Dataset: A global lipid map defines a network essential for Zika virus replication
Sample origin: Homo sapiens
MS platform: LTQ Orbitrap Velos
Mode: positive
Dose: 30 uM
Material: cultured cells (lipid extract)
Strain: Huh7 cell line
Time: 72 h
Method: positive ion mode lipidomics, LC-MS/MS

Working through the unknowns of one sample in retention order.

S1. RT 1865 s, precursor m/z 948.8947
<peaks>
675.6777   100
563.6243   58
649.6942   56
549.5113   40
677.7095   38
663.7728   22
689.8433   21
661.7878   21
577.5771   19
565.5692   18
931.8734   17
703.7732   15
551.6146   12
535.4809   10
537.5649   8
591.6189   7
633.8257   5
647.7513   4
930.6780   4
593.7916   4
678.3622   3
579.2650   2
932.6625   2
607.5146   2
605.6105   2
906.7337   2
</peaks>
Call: Composition C60H118NO6+; not identified further.

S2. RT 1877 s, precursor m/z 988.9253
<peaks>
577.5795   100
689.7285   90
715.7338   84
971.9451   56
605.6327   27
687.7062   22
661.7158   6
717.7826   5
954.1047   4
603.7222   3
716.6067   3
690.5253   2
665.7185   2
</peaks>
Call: Composition C63H122NO6+; not identified further.

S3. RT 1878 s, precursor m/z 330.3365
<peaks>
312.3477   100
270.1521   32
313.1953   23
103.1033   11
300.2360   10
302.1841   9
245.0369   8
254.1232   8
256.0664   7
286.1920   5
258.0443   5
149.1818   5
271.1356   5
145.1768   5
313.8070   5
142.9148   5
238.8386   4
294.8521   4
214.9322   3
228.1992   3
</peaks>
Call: Best ion formula, uncertain: C20H44NO2+.

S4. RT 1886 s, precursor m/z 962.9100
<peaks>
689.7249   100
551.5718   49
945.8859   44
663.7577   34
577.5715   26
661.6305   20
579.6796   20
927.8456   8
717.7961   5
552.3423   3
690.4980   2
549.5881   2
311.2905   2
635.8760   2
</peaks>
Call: Best ion formula, uncertain: C61H120NO6+.

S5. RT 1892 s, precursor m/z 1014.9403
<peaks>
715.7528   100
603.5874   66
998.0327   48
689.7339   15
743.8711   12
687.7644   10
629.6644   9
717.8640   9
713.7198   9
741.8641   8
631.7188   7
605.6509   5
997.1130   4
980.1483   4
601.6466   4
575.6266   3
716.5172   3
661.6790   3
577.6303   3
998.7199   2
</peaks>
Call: Best ion formula, uncertain: C65H124NO6+.

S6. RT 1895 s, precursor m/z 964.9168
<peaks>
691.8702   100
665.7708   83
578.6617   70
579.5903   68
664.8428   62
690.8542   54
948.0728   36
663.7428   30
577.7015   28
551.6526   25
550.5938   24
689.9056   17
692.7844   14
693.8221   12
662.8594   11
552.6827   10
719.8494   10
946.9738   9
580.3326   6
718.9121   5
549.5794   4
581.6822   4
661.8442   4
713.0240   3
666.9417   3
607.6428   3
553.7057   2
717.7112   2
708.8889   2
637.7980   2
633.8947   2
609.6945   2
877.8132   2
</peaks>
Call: Best ion formula, uncertain: C61H120NO6+. What was isolated is the M+2 isotope of that ion.

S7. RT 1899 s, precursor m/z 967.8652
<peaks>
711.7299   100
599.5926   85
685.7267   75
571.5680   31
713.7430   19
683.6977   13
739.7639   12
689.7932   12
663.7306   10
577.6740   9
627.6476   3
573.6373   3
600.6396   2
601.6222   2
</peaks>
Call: Best ion formula, uncertain: C61H116NaO6+. This ion alone may not settle the call.

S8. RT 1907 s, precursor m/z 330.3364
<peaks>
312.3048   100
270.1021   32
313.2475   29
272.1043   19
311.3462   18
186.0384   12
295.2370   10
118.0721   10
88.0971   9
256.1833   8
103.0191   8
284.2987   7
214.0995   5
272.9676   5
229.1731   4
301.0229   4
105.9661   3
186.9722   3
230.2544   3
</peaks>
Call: Best ion formula, uncertain: C20H44NO2+.

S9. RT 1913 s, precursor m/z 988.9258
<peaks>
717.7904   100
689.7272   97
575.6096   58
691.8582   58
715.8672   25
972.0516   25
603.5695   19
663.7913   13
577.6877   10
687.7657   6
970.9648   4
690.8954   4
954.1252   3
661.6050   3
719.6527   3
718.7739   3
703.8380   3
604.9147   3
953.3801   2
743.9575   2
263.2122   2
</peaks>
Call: Best ion formula, uncertain: C63H122NO6+.

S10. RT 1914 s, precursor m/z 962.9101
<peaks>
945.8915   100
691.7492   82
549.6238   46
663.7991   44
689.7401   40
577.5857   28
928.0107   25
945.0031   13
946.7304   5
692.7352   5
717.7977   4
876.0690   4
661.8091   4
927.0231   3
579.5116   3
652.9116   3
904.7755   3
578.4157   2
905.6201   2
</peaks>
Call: Best ion formula, uncertain: C61H120NO6+.

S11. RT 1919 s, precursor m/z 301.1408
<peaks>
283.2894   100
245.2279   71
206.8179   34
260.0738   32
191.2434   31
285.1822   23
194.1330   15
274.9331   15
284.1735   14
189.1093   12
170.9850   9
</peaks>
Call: Best ion formula, uncertain: C16H22NaO4+. A better scan would help confirm this.

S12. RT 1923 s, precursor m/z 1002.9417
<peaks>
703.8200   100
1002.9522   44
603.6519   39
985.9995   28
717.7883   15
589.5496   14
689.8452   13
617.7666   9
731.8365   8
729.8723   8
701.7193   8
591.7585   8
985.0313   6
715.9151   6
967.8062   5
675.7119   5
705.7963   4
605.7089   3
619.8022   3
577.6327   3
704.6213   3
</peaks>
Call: Best ion formula, uncertain: C64H124NO6+.

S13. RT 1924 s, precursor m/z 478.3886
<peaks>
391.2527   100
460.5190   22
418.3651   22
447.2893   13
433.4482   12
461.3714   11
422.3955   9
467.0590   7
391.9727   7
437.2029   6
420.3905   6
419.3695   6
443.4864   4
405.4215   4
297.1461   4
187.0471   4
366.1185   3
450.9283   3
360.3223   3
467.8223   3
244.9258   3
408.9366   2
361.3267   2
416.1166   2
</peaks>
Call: Best ion formula, uncertain: C29H52NO4+. A better scan would help confirm this. Much of the strong signal is not assigned to this ion.

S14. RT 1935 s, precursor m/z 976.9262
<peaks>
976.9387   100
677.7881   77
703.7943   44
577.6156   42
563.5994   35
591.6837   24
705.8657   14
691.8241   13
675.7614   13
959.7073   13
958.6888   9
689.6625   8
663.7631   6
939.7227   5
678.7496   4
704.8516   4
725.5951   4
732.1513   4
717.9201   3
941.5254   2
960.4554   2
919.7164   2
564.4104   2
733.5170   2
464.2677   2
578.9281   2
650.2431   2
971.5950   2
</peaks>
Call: Best ion formula, uncertain: C62H122NO6+.

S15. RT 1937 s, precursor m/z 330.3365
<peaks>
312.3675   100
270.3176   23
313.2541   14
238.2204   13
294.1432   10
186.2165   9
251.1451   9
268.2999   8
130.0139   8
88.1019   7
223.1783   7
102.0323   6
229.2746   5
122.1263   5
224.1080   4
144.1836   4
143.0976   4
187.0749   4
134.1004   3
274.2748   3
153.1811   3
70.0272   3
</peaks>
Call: Best ion formula, uncertain: C20H44NO2+.

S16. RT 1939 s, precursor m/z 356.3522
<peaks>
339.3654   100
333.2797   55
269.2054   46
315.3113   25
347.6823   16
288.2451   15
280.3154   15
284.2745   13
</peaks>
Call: Best ion formula, uncertain: C22H46NO2+.
